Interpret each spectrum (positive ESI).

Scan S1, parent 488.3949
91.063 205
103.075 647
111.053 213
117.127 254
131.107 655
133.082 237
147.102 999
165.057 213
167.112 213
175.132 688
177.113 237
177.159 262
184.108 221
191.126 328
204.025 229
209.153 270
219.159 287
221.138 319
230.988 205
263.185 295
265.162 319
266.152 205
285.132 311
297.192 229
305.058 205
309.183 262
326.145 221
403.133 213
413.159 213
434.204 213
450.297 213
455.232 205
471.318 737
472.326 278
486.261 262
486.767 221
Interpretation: Best ion formula, uncertain: C27H54NO6+. Observed at 227 s.

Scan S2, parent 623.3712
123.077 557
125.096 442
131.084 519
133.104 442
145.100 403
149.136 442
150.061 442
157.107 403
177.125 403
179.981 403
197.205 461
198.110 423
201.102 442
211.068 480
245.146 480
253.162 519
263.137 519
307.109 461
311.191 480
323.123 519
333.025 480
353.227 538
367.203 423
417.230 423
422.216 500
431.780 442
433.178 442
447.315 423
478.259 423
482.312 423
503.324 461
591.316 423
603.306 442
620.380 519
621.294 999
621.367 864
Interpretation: Best ion formula, uncertain: C29H55N2O12+. Another ion of the same compound would help confirm this. Estimated probability 0.53. Observed at 304 s.

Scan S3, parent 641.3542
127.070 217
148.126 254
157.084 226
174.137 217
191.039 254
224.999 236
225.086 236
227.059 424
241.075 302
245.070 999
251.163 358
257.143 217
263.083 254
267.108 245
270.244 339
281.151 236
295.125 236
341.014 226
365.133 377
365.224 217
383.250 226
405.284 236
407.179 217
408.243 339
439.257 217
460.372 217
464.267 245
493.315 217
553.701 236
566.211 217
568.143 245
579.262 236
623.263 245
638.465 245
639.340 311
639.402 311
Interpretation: Best ion formula, uncertain: C33H53O12+. Another ion of the same compound would help confirm this. Observed at 312 s.

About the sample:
Species: Homo sapiens
Instrument: maXis
Material: skin swab
Data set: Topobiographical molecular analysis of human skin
